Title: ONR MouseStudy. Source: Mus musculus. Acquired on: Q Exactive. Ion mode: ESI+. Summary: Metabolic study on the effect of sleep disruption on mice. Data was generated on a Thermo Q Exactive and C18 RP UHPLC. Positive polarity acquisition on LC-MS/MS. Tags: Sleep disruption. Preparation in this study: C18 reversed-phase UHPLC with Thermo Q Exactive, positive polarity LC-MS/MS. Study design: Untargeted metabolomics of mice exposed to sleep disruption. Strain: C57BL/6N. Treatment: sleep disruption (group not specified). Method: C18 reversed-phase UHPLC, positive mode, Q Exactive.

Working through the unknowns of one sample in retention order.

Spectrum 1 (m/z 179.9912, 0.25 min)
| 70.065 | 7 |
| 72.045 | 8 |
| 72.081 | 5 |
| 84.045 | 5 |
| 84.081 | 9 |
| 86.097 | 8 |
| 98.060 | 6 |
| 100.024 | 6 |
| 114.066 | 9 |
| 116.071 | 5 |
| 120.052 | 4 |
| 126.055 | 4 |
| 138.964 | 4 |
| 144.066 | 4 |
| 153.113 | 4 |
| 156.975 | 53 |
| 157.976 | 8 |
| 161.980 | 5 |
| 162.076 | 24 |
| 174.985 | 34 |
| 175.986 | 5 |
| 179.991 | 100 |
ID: Tentative composition C5H3NNaO5+. Possibly formed in the source. Much of the strong signal is not assigned to this ion.

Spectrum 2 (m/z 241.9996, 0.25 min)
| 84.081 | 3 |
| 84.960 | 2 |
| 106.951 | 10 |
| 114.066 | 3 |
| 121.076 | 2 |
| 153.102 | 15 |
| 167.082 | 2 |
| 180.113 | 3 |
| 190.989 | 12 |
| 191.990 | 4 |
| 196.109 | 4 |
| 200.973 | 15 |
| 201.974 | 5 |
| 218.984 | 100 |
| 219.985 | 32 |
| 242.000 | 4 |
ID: Reads as inorganic or metal-containing ion. (p = 0.80)

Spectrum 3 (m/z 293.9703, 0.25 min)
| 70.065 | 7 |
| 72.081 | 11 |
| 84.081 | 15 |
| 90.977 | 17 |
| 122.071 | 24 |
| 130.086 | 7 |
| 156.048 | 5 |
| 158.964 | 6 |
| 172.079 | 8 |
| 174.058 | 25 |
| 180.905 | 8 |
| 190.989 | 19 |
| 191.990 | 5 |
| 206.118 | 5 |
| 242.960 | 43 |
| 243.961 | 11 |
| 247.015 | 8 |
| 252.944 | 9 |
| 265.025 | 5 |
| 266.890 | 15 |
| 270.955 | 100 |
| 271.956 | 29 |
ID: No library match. No formula scored well. Fragments with one fitting formula: 84.081 C5H10N+, 72.081 C4H10N+, 70.065 C4H8N+.

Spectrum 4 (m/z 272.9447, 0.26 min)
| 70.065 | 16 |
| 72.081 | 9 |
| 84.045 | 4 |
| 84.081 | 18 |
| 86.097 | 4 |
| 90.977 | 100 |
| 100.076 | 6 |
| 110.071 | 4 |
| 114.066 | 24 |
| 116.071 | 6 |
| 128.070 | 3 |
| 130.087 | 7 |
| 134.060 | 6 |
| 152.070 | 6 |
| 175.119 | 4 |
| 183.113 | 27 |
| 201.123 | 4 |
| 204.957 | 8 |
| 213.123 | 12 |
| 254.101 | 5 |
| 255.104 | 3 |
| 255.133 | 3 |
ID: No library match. No formula scored well. Fragments with one fitting formula: 72.081 C4H10N+, 70.065 C4H8N+.

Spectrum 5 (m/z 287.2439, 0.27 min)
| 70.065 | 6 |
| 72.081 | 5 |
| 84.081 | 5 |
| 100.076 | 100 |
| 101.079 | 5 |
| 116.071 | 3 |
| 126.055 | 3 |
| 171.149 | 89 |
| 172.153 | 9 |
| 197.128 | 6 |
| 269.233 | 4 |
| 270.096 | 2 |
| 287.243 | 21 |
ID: Likely N1,N12-Diacetylspermine, CC(=O)NCCCNCCCCNCCCNC(C)=O (C14H30N4O2, [M+H]+). Class: Carboximidic acids and derivatives. (p = 0.72).
Possible structures for C14H30N4O2 [M+H]+ (probability): N1,N12-Diacetylspermine, CC(=O)NCCCNCCCCNCCCNC(C)=O, p=72%; something else, p=28%
Peak assignments: 287.243 = C14H31N4O2+ (precursor); 269.233 = C14H29N4O+; 171.149 = C9H19N2O+ (*CCCCNCCCNC(C)=O); 100.076 = C5H10NO+ (*CCCNC(C)=O); 84.081 = C5H10N+; 72.081 = C4H10N+; 70.065 = C4H8N+

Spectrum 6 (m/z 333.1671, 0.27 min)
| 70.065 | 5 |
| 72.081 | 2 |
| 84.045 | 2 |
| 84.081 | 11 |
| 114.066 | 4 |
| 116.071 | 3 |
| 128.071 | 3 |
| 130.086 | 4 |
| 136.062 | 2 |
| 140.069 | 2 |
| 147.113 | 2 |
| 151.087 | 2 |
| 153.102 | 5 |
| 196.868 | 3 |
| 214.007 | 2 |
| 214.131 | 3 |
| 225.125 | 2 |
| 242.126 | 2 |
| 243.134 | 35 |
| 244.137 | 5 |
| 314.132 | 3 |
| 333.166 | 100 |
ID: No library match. Candidate ion formulas, none certain: C15H21N6O3+, score 0.45. Fragments with one fitting formula: 147.113 C6H15N2O2+, 116.071 C5H10NO2+, 84.081 C5H10N+, 84.045 C4H6NO+, 72.081 C4H10N+, 70.065 C4H8N+.

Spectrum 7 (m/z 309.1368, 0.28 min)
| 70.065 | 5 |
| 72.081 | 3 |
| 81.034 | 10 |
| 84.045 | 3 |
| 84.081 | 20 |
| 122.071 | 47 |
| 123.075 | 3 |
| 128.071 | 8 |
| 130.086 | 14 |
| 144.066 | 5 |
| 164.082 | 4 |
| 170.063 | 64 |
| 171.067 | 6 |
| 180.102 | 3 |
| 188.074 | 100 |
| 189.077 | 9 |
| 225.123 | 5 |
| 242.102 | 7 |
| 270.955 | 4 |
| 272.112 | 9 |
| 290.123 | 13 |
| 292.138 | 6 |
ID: Likely Cc1ncc(C[n+]2c(CCO)sc(CCO)c2C)c(N)n1 (C14H21N4O2S, [M]+). (p = 0.72).
Possible structures for C14H21N4O2S [M]+ (probability): Cc1ncc(C[n+]2c(CCO)sc(CCO)c2C)c(N)n1, p=72%; something else, p=28%
Peak assignments: 188.074 = C8H14NO2S+; 170.063 = C8H12NOS+; 130.086 = C6H12NO2+; 128.071 = C6H10NO2+; 122.071 = C6H8N3+ (*Cc1cnc(C)nc1N); 84.081 = C5H10N+; 81.034 = C5H5O+; 70.065 = C4H8N+

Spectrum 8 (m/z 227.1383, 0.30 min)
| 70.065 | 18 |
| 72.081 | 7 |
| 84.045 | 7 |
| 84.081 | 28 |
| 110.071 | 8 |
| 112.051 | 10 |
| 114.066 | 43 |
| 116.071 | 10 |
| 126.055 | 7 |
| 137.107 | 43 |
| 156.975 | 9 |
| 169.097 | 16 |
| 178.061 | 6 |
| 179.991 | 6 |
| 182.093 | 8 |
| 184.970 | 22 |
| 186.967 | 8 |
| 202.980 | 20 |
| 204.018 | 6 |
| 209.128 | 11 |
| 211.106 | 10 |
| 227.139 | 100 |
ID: The ion is C11H19N2O3+. A better scan would help confirm this.

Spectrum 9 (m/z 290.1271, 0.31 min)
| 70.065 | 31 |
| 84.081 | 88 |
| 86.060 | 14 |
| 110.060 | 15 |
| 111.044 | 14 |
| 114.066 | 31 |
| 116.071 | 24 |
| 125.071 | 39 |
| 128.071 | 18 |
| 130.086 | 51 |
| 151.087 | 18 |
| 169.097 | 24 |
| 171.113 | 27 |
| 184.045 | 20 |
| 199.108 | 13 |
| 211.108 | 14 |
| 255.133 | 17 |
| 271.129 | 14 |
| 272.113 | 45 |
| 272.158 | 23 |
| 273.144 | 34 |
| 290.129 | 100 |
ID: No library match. No formula scored well. Fragments with one fitting formula: 116.071 C5H10NO2+, 86.060 C4H8NO+, 84.081 C5H10N+, 70.065 C4H8N+.

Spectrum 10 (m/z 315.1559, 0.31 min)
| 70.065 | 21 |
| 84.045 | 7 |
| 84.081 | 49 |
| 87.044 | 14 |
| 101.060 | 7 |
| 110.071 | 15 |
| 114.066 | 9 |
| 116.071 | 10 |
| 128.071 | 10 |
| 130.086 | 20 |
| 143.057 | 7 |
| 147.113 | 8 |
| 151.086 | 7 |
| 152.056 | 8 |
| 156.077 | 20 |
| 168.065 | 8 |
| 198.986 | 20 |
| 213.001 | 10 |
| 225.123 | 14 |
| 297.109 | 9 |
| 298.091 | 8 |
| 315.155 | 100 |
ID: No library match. No formula scored well. Fragments with one fitting formula: 116.071 C5H10NO2+, 87.044 C4H7O2+, 84.081 C5H10N+, 84.045 C4H6NO+, 70.065 C4H8N+.

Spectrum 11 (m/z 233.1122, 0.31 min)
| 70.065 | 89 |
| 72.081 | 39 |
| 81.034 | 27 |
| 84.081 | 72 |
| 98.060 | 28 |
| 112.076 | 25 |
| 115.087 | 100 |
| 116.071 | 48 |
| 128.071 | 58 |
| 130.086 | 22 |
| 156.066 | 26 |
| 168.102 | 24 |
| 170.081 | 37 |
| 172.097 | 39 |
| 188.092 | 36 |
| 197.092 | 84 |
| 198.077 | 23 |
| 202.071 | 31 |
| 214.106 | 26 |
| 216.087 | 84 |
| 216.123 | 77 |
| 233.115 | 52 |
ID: [M+H]+ of C9H16N2O5; best candidate, uncertain: N2-Succinyl-ornithine, NCCCC(NC(=O)CCC(=O)O)C(=O)O. (p = 0.63).
Possible structures for C9H16N2O5 [M+H]+ (probability): N2-Succinyl-ornithine, NCCCC(NC(=O)CCC(=O)O)C(=O)O, p=63%; something else, p=37%
Peak assignments: 233.115 = C9H17N2O5+ (precursor); 216.087 = C9H14NO5+; 202.071 = C8H12NO5+; 198.077 = C9H12NO4+; 197.092 = C9H13N2O3+; 188.092 = C8H14NO4+; 172.097 = C8H14NO3+; 170.081 = C8H12NO3+; 156.066 = C7H10NO3+; 130.086 = C6H12NO2+; 128.071 = C6H10NO2+; 116.071 = C5H10NO2+; 115.087 = C5H11N2O+; 112.076 = C6H10NO+; 98.060 = C5H8NO+; 84.081 = C5H10N+; 81.034 = C5H5O+; 72.081 = C4H10N+; 70.065 = C4H8N+

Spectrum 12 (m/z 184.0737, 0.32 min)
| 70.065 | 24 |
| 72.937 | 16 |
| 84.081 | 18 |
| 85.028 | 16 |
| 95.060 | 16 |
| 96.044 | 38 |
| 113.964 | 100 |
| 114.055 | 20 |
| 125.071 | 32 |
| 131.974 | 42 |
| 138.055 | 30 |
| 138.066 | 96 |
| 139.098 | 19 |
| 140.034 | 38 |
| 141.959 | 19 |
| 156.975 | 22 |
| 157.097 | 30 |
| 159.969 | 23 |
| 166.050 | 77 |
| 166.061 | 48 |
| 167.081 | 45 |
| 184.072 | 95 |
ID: Tentative composition C5H15NO4P+. This spectrum alone may not be enough to confirm it.

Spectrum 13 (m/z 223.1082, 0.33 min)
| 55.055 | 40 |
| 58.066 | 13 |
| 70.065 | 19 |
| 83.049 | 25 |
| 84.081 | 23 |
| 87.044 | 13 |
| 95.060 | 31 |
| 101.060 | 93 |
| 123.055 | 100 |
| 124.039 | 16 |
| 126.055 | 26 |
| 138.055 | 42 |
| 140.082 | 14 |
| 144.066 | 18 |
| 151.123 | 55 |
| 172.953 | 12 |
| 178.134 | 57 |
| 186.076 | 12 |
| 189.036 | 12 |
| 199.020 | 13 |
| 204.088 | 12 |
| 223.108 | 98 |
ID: Tentative composition C11H15N2O3+. (p = 0.53).
Peak assignments: 223.108 = C11H15N2O3+ (precursor); 151.123 = C9H15N2+; 144.066 = C6H10NO3+; 138.055 = C7H8NO2+; 126.055 = C6H8NO2+; 124.039 = C6H6NO2+; 123.055 = C6H7N2O+; 101.060 = C5H9O2+; 95.060 = C5H7N2+; 87.044 = C4H7O2+; 84.081 = C5H10N+; 83.049 = C5H7O+; 70.065 = C4H8N+; 58.066 = C3H8N+; 55.055 = C4H7+

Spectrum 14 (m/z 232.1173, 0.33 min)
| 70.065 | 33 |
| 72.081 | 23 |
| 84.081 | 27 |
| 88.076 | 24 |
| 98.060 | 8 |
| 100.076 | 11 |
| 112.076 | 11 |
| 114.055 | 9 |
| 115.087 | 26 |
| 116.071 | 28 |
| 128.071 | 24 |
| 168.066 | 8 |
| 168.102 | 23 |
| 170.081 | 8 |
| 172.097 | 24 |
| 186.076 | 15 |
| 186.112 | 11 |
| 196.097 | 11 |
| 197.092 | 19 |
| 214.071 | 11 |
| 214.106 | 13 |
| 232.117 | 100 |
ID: Likely formula C10H17NO5 ([M+H]+, ion C10H18NO5+). Class: Carboxylic acids and derivatives. (p = 0.84).
Peak assignments: 232.117 = C10H18NO5+ (precursor); 196.097 = C10H14NO3+; 186.112 = C9H16NO3+; 186.076 = C8H12NO4+; 172.097 = C8H14NO3+; 170.081 = C8H12NO3+; 168.102 = C9H14NO2+; 168.066 = C8H10NO3+; 128.071 = C6H10NO2+; 116.071 = C5H10NO2+; 114.055 = C5H8NO2+; 112.076 = C6H10NO+; 100.076 = C5H10NO+; 98.060 = C5H8NO+; 88.076 = C4H10NO+; 84.081 = C5H10N+; 72.081 = C4H10N+; 70.065 = C4H8N+

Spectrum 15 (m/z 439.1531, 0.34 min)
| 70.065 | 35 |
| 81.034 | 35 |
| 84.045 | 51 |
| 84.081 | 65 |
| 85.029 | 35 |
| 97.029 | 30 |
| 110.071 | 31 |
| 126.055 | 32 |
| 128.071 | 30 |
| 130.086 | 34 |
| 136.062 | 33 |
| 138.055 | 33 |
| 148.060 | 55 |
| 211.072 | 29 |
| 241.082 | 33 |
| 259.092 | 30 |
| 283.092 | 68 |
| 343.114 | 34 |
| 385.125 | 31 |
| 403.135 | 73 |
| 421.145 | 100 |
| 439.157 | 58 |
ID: Tentative composition C16H27N2O12+. (p = 0.50).
Peak assignments: 439.157 = C16H27N2O12+ (precursor); 421.145 = C16H25N2O11+; 403.135 = C16H23N2O10+; 385.125 = C16H21N2O9+; 343.114 = C14H19N2O8+; 259.092 = C10H15N2O6+; 241.082 = C10H13N2O5+; 211.072 = C9H11N2O4+; 148.060 = C5H10NO4+; 138.055 = C7H8NO2+; 130.086 = C6H12NO2+; 128.071 = C6H10NO2+; 126.055 = C6H8NO2+; 97.029 = C5H5O2+; 85.029 = C4H5O2+; 84.081 = C5H10N+; 84.045 = C4H6NO+; 81.034 = C5H5O+; 70.065 = C4H8N+

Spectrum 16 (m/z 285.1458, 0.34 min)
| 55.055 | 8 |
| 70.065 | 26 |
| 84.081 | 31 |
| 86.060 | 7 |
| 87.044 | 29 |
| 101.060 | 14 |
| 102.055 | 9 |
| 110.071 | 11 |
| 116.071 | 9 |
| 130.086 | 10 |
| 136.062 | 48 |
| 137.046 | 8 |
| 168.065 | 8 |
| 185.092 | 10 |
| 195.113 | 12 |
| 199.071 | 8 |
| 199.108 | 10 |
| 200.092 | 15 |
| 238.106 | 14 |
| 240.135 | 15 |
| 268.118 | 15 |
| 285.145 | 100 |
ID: Tentative composition C13H21N2O5+. A better scan would help confirm this. (p = 0.73).
Peak assignments: 285.145 = C13H21N2O5+ (precursor); 268.118 = C13H18NO5+; 238.106 = C12H16NO4+; 200.092 = C9H14NO4+; 199.108 = C9H15N2O3+; 199.071 = C8H11N2O4+; 195.113 = C10H15N2O2+; 185.092 = C8H13N2O3+; 168.065 = C8H10NO3+; 130.086 = C6H12NO2+; 116.071 = C5H10NO2+; 102.055 = C4H8NO2+; 101.060 = C5H9O2+; 87.044 = C4H7O2+; 86.060 = C4H8NO+; 84.081 = C5H10N+; 70.065 = C4H8N+; 55.055 = C4H7+

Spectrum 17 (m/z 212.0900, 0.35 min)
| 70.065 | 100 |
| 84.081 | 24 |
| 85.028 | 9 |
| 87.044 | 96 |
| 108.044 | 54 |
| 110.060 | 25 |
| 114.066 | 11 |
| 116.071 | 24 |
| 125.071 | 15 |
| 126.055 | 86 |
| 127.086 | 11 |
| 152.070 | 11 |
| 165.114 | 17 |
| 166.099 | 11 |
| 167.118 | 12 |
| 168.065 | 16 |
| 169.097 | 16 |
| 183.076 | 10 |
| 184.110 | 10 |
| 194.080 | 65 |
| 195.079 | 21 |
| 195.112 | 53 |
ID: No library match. No formula scored well. Losses from the precursor: H2O to 194.080. Fragments with one fitting formula: 116.071 C5H10NO2+, 87.044 C4H7O2+, 85.028 C4H5O2+, 84.081 C5H10N+, 70.065 C4H8N+.

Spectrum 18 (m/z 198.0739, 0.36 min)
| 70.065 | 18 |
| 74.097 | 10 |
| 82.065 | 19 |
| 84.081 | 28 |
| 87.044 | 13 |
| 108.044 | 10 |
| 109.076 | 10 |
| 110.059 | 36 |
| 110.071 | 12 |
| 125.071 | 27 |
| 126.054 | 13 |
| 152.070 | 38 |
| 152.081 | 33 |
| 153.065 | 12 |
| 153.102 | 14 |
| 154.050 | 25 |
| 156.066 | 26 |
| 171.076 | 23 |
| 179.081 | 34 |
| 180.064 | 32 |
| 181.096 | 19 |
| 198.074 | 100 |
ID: The ion is C7H13NNaO4+. This ion alone may not settle the call.

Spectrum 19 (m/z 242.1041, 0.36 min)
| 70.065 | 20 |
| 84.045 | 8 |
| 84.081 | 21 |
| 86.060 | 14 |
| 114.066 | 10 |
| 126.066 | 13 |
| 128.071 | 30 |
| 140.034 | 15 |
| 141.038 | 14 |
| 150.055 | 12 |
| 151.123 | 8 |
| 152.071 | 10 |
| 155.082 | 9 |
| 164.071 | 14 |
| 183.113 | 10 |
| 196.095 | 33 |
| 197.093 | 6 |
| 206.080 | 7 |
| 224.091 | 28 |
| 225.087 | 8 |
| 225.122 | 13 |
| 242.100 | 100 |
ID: Likely formula C11H15NO5 ([M+H]+, ion C11H16NO5+). (p = 0.76).
Peak assignments: 242.100 = C11H16NO5+ (precursor); 224.091 = C11H14NO4+; 206.080 = C11H12NO3+; 164.071 = C9H10NO2+; 152.071 = C8H10NO2+; 150.055 = C8H8NO2+; 140.034 = C6H6NO3+; 128.071 = C6H10NO2+; 86.060 = C4H8NO+; 84.081 = C5H10N+; 84.045 = C4H6NO+; 70.065 = C4H8N+

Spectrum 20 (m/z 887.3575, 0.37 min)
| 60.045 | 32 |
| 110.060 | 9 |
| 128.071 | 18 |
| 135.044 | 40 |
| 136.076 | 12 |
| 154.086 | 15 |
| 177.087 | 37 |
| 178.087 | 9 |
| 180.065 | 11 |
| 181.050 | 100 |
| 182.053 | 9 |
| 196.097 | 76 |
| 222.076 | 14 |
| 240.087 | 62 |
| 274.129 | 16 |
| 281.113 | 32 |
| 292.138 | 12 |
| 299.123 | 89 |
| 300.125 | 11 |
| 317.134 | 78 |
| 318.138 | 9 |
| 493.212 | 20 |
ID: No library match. No formula scored well. Fragments with one fitting formula: 60.045 C2H6NO+.

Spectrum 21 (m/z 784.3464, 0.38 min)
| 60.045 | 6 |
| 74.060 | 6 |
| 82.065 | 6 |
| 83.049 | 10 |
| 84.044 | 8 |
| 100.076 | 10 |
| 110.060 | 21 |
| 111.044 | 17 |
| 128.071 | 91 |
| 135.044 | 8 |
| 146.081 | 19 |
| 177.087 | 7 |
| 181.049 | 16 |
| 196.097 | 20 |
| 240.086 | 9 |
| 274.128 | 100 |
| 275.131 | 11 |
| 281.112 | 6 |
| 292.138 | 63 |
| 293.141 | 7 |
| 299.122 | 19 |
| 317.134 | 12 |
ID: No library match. No formula scored well. Fragments with one fitting formula: 146.081 C6H12NO3+, 84.044 C4H6NO+, 82.065 C5H8N+, 74.060 C3H8NO+, 60.045 C2H6NO+.

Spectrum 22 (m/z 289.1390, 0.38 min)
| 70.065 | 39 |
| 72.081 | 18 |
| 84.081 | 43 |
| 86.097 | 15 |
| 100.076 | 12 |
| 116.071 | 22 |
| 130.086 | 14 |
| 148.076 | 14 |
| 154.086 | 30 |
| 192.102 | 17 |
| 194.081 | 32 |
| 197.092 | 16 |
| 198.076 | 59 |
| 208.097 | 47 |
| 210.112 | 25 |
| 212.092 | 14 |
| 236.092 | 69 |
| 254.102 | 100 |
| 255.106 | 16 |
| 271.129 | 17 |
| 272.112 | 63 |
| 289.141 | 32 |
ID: Likely formula C12H20N2O6 ([M+H]+, ion C12H21N2O6+). (p = 0.73).
Peak assignments: 289.141 = C12H21N2O6+ (precursor); 272.112 = C12H18NO6+; 271.129 = C12H19N2O5+; 254.102 = C12H16NO5+; 236.092 = C12H14NO4+; 212.092 = C10H14NO4+; 210.112 = C11H16NO3+; 208.097 = C11H14NO3+; 198.076 = C9H12NO4+; 197.092 = C9H13N2O3+; 194.081 = C10H12NO3+; 192.102 = C11H14NO2+; 154.086 = C8H12NO2+; 148.076 = C9H10NO+; 130.086 = C6H12NO2+; 116.071 = C5H10NO2+; 100.076 = C5H10NO+; 86.097 = C5H12N+; 84.081 = C5H10N+; 72.081 = C4H10N+; 70.065 = C4H8N+
